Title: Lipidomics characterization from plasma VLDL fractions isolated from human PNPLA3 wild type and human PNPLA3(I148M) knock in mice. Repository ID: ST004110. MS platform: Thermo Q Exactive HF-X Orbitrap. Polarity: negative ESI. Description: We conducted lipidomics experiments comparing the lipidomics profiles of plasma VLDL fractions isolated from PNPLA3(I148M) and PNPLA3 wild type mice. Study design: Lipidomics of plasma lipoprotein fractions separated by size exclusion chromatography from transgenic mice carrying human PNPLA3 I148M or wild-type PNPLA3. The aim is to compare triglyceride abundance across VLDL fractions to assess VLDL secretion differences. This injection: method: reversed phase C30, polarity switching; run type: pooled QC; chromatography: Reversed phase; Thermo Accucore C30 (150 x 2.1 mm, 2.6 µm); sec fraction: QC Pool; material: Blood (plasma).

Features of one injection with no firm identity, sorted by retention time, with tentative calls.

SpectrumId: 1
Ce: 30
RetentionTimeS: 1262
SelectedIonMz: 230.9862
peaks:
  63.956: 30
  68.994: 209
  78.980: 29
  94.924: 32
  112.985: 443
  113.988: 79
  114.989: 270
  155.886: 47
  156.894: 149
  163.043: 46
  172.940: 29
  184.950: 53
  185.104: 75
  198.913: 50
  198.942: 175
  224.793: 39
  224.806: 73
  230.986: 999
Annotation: Likely inorganic or metal-containing ion.

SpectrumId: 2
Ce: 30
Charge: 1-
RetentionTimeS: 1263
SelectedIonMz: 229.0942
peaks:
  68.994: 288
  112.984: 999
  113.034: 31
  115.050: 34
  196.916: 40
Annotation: Tentative composition C8H13N4O4-. Another ion of the same compound would help confirm this. Much of the strong signal is not assigned to this ion. The spectrum may be mixed.

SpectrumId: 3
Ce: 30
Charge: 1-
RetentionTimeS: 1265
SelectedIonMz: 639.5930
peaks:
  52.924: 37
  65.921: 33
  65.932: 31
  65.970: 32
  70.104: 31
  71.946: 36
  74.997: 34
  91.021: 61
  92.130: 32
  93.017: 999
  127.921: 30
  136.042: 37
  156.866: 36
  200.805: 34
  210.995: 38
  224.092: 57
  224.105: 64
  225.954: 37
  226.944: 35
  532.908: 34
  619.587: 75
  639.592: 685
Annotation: Tentative composition C40H79O5-. Another ion of the same compound would help confirm this. Much of the strong signal is not assigned to this ion.

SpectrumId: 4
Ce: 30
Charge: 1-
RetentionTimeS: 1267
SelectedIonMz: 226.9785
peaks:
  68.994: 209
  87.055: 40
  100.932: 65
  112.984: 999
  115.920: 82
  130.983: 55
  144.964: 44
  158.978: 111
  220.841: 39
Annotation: Likely inorganic or metal-containing ion.

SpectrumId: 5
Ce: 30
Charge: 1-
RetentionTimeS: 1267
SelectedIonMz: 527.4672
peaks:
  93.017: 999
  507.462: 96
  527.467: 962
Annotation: Tentative composition C32H63O5-. Another ion of the same compound would help confirm this. Much of the strong signal is not assigned to this ion.

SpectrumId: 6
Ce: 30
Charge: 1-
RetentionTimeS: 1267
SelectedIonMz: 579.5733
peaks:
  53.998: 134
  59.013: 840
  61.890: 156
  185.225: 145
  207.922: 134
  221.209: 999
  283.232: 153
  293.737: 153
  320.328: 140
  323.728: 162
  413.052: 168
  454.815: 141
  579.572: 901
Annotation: Tentative composition C38H75O3-. This scan alone may not settle the call. Much of the strong signal is not assigned to this ion.

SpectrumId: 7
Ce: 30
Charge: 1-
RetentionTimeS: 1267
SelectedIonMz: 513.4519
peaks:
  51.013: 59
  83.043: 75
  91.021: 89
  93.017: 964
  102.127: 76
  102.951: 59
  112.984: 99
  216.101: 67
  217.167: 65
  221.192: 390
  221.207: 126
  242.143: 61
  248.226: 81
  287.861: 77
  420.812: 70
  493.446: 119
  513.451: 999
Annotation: Tentative composition C31H61O5-. Another ion of the same compound would help confirm this.

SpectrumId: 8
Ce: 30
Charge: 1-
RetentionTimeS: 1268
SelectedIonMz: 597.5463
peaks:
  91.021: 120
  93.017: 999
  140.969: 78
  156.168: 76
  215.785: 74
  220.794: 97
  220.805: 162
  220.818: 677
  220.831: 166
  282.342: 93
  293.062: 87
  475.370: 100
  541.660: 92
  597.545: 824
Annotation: Tentative composition C37H73O5-. Another ion of the same compound would help confirm this. Much of the strong signal is not assigned to this ion.

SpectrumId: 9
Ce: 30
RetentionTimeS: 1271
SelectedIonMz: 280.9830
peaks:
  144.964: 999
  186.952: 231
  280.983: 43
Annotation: Likely inorganic or metal-containing ion. The spectrum may be mixed.

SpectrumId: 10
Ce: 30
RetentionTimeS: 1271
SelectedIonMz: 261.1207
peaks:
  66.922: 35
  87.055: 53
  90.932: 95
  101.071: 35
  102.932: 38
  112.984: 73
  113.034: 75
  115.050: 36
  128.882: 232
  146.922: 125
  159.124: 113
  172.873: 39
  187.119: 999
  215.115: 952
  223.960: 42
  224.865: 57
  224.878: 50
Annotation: Tentative composition C9H17N4O5-.
Peaks:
113.034 = C4H5N2O2-
159.124 = C6H15N4O-
187.119 = C7H15N4O2- (loss of C2H2O3)
215.115 = C8H15N4O3- (loss of CH2O2)

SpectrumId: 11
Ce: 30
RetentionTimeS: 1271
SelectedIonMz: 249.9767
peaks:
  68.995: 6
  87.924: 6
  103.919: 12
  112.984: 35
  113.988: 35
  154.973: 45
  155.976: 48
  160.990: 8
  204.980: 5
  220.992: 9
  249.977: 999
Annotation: Likely inorganic or metal-containing ion.

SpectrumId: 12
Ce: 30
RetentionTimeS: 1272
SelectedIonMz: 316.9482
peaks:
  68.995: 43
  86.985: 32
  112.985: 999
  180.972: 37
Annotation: Likely inorganic or metal-containing ion.

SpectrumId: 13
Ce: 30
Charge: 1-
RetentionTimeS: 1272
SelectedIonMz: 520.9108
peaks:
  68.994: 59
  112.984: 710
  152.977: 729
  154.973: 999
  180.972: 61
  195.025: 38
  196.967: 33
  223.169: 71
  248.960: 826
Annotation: Likely inorganic or metal-containing ion.

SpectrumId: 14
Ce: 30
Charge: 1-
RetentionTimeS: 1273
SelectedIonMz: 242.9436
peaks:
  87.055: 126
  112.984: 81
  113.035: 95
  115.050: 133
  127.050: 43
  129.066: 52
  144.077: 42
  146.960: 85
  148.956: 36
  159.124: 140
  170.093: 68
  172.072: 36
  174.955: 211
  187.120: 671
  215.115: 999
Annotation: No annotation. The spectrum may be mixed.

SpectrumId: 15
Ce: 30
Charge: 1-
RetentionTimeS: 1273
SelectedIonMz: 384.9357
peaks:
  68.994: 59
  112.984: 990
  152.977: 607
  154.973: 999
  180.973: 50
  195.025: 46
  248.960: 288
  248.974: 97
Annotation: Likely inorganic or metal-containing ion.

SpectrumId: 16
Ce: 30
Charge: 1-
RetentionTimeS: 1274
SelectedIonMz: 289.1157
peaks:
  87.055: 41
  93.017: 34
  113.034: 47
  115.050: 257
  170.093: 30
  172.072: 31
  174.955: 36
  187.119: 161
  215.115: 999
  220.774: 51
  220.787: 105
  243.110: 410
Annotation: Tentative composition C10H17N4O6-. Class: Carboxylic acids and derivatives.
Peaks:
87.055 = C3H7N2O-
115.050 = C4H7N2O2-
187.119 = C7H15N4O2-
215.115 = C8H15N4O3- (loss of C2H2O3)
243.110 = C9H15N4O4- (loss of CH2O2)

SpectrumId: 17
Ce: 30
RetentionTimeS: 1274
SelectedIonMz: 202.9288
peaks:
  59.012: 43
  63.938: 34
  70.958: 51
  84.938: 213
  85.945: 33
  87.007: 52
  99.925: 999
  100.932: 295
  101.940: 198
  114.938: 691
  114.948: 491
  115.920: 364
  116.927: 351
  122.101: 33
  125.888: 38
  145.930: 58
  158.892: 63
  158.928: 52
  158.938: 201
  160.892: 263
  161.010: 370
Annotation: Likely inorganic or metal-containing ion.

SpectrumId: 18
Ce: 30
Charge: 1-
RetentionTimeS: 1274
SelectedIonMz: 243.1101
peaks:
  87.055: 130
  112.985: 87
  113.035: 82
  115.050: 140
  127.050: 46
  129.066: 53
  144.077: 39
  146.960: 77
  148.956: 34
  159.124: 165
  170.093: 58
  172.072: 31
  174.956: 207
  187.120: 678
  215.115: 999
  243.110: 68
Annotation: Likely magnesium adduct ion: MgC11H15N4O-.

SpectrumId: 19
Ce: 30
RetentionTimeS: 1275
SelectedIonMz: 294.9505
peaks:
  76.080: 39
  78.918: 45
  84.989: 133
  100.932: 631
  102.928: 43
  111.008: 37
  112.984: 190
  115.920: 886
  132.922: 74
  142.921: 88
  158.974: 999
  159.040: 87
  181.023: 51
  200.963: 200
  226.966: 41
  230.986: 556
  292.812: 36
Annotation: Likely inorganic or metal-containing ion.
